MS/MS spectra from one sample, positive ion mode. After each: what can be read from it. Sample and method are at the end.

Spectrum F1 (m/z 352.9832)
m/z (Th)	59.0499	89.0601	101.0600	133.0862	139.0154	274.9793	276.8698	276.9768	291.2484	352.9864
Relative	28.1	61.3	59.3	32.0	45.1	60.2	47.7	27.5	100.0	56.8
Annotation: Small ions: 133.0862 C6H13O3+, 101.0600 C5H9O2+, 89.0601 C4H9O2+. Possible markers: 133.0862 (polyethylene glycol unit), 89.0601 (polyethylene glycol unit). No formula scored well. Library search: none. Retention time: 630 s.

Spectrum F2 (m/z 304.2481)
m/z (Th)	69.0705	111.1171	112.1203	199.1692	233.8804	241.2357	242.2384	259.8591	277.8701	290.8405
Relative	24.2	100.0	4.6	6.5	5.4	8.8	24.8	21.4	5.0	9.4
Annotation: [M+NH4]+ of C16H30O4; best candidate, uncertain: 2,2,4-Trimethyl-1,3-pentadienol diisobutyrate, CC(C)C(=O)OCC(C)(C)C(OC(=O)C(C)C)C(C)C. Retention time: 664 s.
Possible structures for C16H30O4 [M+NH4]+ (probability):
2,2,4-Trimethyl-1,3-pentadienol diisobutyrate, CC(C)C(=O)OCC(C)(C)C(OC(=O)C(C)C)C(C)C, p=0.69
(3-butanoyloxy-2,2,4-trimethylpentyl) butanoate, CCCC(=O)OCC(C)(C)C(OC(=O)CCC)C(C)C, p=0.05
something else, p=0.26
Peak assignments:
m/z 69.0705 C5H9+
m/z 111.1171 C8H15+
m/z 199.1692 C12H23O2+

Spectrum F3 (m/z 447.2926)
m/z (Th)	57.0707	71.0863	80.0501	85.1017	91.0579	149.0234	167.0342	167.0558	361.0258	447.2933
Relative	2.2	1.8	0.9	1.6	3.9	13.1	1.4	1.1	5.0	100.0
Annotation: Composition C21H44NaO8+; not identified further. Another ion of the same compound would help confirm this. Retention time: 670 s.

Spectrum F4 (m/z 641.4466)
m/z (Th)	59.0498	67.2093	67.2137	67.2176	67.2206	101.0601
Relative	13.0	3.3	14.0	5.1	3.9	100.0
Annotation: Tentative composition C32H65O12+. Retention time: 703 s.
Possible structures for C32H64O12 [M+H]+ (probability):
CCCCCCCCCOCCOCCOCCOCCOCCOCCOCCOCCOCCOCCOCC1CO1, p=0.37
something else, p=0.63
Peak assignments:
m/z 59.0498 C3H7O+
m/z 101.0601 C5H9O2+

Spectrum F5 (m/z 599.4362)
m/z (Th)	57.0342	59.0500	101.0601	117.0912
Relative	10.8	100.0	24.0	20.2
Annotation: Tentatively CC(O)COC(C)COC(C)COC(C)COC(C)COCC(C)OCC(C)OCC(C)OCC(C)OCC(C)O or a related isomer (C30H62O11, [M+H]+). Class: Organooxygen compounds. Retention time: 708 s.
Possible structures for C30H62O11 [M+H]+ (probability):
PPG (10), CC(O)COC(C)COC(C)COC(C)COC(C)COC(C)COC(C)COC(C)COC(C)COC(C)CO, p=0.30
CC(O)COC(C)COC(C)COC(C)COC(C)COCC(C)OCC(C)OCC(C)OCC(C)OCC(C)O, p=0.13
something else, p=0.57
Peak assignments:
m/z 57.0342 C3H5O+
m/z 59.0500 C3H7O+
m/z 101.0601 C5H9O2+
m/z 117.0912 C6H13O2+

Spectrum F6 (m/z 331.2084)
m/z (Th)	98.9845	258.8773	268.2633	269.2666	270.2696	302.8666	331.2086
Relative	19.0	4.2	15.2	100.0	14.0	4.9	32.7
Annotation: Composition C15H32NaO6+; not identified further. Another ion of the same compound would help confirm this. Some main peaks are unassigned, so the spectrum may be mixed. Retention time: 708 s.

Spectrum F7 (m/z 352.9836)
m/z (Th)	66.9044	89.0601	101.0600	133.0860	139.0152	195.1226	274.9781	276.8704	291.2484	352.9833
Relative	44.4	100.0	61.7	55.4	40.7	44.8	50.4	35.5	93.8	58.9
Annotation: Small ions: 133.0860 C6H13O3+, 101.0600 C5H9O2+, 89.0601 C4H9O2+. Possible markers: 133.0860 (polyethylene glycol unit), 89.0601 (polyethylene glycol unit). No formula scored well. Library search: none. Retention time: 743 s.

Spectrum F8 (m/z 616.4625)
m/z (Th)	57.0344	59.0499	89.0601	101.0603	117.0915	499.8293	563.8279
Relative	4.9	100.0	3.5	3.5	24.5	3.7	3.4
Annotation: [M+NH4]+ of C30H62O11; best candidate, uncertain: PPG (10), CC(O)COC(C)COC(C)COC(C)COC(C)COC(C)COC(C)COC(C)COC(C)COC(C)CO. Retention time: 744 s.
Possible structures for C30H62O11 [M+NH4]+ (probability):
PPG (10), CC(O)COC(C)COC(C)COC(C)COC(C)COC(C)COC(C)COC(C)COC(C)COC(C)CO, p=0.57
CC(O)COC(C)COC(C)COC(C)COC(C)COCC(C)OCC(C)OCC(C)OCC(C)OCC(C)O, p=0.06
something else, p=0.37
Peak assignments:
m/z 57.0344 C3H5O+
m/z 59.0499 C3H7O+
m/z 117.0915 C6H13O2+

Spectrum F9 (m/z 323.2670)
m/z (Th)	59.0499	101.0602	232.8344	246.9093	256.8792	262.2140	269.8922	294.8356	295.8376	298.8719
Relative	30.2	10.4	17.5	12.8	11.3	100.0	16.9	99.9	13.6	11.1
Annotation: Small ions: 101.0602 C5H9O2+. No formula scored well. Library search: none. Retention time: 755 s.

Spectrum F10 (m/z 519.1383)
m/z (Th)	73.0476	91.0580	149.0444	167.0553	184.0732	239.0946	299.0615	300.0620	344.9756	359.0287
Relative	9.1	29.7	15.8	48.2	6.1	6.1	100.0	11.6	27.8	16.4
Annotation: Reads as siloxane background ion. Retention time: 758 s.

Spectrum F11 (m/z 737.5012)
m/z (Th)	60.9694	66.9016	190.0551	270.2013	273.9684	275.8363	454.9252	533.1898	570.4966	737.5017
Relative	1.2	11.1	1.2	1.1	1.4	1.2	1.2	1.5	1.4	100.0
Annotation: Composition C36H74NaO13+; not identified further. Another ion of the same compound would help confirm this. Retention time: 761 s.

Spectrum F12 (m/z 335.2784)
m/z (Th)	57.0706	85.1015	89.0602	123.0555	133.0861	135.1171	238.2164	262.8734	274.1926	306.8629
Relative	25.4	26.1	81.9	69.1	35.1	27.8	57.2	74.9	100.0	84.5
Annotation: Tentative composition C18H39O5+. Some main peaks are unassigned, so the spectrum may be mixed. Retention time: 762 s.

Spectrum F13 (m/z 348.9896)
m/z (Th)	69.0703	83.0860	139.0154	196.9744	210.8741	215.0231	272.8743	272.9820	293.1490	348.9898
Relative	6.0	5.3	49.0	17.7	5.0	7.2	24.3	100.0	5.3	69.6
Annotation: Likely Tris(1-chloro-2-propyl)phosphate, CC(CCl)OP(=O)(OC(C)CCl)OC(C)CCl or a close isomer (C9H18Cl3O4P, [M+Na]+). Class: Organic phosphoric acids and derivatives. Retention time: 763 s.
Possible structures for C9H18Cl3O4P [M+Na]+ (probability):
Tris(1-chloro-2-propyl)phosphate, CC(CCl)OP(=O)(OC(C)CCl)OC(C)CCl, p=0.46
Tris(3-chloropropyl) phosphate, O=P(OCCCCl)(OCCCCl)OCCCCl, p=0.09
Tris(2-chloropropyl) phosphate, CC(Cl)COP(=O)(OCC(C)Cl)OCC(C)Cl, p=0.06
bis(1-chloropropan-2-yl) 2-chloropropyl phosphate, CC(Cl)COP(=O)(OC(C)CCl)OC(C)CCl, p=0.05
something else, p=0.34
Peak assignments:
m/z 69.0703 C5H9+
m/z 83.0860 C6H11+
m/z 215.0231 C6H13ClO4P+
m/z 272.9820 C6H13Cl2NaO4P+
m/z 348.9898 precursor

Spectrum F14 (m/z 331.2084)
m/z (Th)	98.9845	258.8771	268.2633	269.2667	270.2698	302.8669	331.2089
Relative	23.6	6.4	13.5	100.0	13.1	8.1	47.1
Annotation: Composition C15H32NaO6+; not identified further. Another ion of the same compound would help confirm this. Some main peaks are unassigned, so the spectrum may be mixed. Retention time: 803 s.

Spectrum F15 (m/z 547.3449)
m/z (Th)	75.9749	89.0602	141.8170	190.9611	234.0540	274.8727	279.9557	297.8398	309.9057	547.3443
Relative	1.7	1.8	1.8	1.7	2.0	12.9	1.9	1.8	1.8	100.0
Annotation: Tentative composition C26H52NaO10+. Another ion of the same compound would help confirm this. Retention time: 845 s.

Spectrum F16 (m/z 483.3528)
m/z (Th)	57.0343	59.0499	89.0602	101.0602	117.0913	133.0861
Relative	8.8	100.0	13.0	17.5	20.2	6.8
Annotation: Likely PPG (8), CC(O)COC(C)COC(C)COC(C)COC(C)COC(C)COC(C)COC(C)CO or a close isomer (C24H50O9, [M+H]+). Class: Organooxygen compounds. Retention time: 848 s.
Possible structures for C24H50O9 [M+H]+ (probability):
PPG (8), CC(O)COC(C)COC(C)COC(C)COC(C)COC(C)COC(C)COC(C)CO, p=0.22
CC(O)COC(C)COC(C)COC(C)COCC(C)OCC(C)OCC(C)OCC(C)O, p=0.12
something else, p=0.66
Peak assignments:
m/z 57.0343 C3H5O+
m/z 59.0499 C3H7O+
m/z 89.0602 C4H9O2+
m/z 101.0602 C5H9O2+
m/z 117.0913 C6H13O2+
m/z 133.0861 C6H13O3+

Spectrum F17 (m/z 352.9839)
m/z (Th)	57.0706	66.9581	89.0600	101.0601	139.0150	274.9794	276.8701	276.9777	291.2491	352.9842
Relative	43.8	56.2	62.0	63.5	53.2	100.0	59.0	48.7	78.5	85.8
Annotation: Small ions: 101.0601 C5H9O2+, 89.0600 C4H9O2+. Possible markers: 89.0600 (polyethylene glycol unit). No formula scored well. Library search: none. Retention time: 878 s.

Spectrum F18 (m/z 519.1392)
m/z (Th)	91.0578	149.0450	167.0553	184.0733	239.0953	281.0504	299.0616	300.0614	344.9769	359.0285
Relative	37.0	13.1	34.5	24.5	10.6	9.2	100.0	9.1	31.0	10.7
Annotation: Reads as siloxane background ion. Retention time: 893 s.

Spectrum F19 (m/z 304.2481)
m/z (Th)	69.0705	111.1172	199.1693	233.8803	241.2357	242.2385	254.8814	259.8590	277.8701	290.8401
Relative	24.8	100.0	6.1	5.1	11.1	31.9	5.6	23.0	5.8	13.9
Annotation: [M+NH4]+ of C16H30O4; best candidate, uncertain: 2,2,4-Trimethyl-1,3-pentadienol diisobutyrate, CC(C)C(=O)OCC(C)(C)C(OC(=O)C(C)C)C(C)C. Retention time: 925 s.
Possible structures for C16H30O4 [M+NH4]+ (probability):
2,2,4-Trimethyl-1,3-pentadienol diisobutyrate, CC(C)C(=O)OCC(C)(C)C(OC(=O)C(C)C)C(C)C, p=0.69
(3-butanoyloxy-2,2,4-trimethylpentyl) butanoate, CCCC(=O)OCC(C)(C)C(OC(=O)CCC)C(C)C, p=0.05
something else, p=0.26
Peak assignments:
m/z 69.0705 C5H9+
m/z 111.1172 C8H15+
m/z 199.1693 C12H23O2+

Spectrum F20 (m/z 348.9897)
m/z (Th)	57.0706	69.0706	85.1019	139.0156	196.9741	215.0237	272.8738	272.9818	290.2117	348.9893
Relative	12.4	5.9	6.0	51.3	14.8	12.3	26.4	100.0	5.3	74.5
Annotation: Composition C9H18Cl3NaO4P+; not identified further. Retention time: 940 s.

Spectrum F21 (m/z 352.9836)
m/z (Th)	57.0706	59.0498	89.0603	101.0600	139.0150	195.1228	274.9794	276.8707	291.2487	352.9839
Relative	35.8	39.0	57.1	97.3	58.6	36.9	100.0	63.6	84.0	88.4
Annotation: Small ions: 101.0600 C5H9O2+, 89.0603 C4H9O2+. Possible markers: 89.0603 (polyethylene glycol unit). No formula scored well. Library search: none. Retention time: 979 s.

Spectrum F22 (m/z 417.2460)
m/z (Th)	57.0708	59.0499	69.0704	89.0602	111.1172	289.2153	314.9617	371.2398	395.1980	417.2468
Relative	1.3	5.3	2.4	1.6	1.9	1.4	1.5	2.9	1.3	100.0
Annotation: Small ions: 111.1172 C8H15+, 89.0602 C4H9O2+, 69.0704 C5H9+. Possible markers: 89.0602 (polyethylene glycol unit). No formula scored well. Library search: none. Retention time: 980 s.

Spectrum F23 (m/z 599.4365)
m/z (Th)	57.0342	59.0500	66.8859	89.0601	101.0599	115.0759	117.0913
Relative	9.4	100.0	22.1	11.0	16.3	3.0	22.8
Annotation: Tentatively CC(O)COC(C)COC(C)COC(C)COC(C)COCC(C)OCC(C)OCC(C)OCC(C)OCC(C)O or a related isomer (C30H62O11, [M+H]+). Retention time: 982 s.
Possible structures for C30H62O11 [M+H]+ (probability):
PPG (10), CC(O)COC(C)COC(C)COC(C)COC(C)COC(C)COC(C)COC(C)COC(C)COC(C)CO, p=0.30
CC(O)COC(C)COC(C)COC(C)COC(C)COCC(C)OCC(C)OCC(C)OCC(C)OCC(C)O, p=0.13
something else, p=0.57
Peak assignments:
m/z 57.0342 C3H5O+
m/z 59.0500 C3H7O+
m/z 89.0601 C4H9O2+
m/z 101.0599 C5H9O2+
m/z 117.0913 C6H13O2+

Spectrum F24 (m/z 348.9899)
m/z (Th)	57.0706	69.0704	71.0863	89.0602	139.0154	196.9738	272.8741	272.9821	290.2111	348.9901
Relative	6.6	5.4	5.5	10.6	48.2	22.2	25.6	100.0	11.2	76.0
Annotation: Likely Tris(1-chloro-2-propyl)phosphate, CC(CCl)OP(=O)(OC(C)CCl)OC(C)CCl or a close isomer (C9H18Cl3O4P, [M+Na]+). Retention time: 1027 s.
Possible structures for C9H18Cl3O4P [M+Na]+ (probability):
Tris(1-chloro-2-propyl)phosphate, CC(CCl)OP(=O)(OC(C)CCl)OC(C)CCl, p=0.47
Tris(3-chloropropyl) phosphate, O=P(OCCCCl)(OCCCCl)OCCCCl, p=0.09
Tris(2-chloropropyl) phosphate, CC(Cl)COP(=O)(OCC(C)Cl)OCC(C)Cl, p=0.06
bis(1-chloropropan-2-yl) 2-chloropropyl phosphate, CC(Cl)COP(=O)(OC(C)CCl)OC(C)CCl, p=0.05
something else, p=0.33
Peak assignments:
m/z 57.0706 C4H9+
m/z 69.0704 C5H9+
m/z 71.0863 C5H11+
m/z 196.9738 C3H8ClNaO4P+
m/z 348.9901 precursor

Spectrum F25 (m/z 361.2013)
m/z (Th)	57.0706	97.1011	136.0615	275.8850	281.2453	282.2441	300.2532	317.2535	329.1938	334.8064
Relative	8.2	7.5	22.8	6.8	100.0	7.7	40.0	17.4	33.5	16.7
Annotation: Tentative composition C16H34NaO5S+. Retention time: 1073 s.

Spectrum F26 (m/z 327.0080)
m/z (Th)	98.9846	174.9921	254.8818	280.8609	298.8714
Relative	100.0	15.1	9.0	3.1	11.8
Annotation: Tentative composition C9H19Cl3O4P+. Retention time: 1076 s.

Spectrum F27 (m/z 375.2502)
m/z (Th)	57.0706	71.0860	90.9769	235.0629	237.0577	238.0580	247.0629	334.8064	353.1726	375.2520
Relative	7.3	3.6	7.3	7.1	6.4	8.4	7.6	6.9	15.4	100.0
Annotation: Small ions: 71.0860 C5H11+. No formula scored well. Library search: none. Retention time: 1078 s.

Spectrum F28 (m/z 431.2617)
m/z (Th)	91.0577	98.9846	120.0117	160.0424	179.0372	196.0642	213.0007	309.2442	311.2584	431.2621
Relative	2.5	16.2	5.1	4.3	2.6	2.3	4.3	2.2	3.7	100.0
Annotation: Tentative composition C20H40NaO8+. Another ion of the same compound would help confirm this. Retention time: 1109 s.

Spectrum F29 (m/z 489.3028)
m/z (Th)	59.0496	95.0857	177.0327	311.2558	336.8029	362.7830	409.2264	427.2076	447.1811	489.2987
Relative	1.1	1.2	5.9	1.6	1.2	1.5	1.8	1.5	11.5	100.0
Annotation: Small ions: 95.0857 C7H11+, 59.0496 C3H7O+. No formula scored well. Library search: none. Retention time: 1109 s.

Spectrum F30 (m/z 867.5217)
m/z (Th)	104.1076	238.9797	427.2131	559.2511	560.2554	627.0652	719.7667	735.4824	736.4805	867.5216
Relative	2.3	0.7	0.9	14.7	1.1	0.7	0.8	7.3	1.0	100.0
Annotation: Precursor loses C5H8O4 to 735.4824. Small ions: 104.1076 C5H14NO+. Possible markers: 104.1076 (choline). No formula scored well. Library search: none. Retention time: 1113 s.

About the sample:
Organism: Bathymodiolus brooksi
Mass spectrometer: Q Exactive
Preparation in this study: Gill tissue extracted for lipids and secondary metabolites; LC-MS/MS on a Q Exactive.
Run details: material: gill tissue
Title: Bathymodiolus comp
Keywords: metabolomics
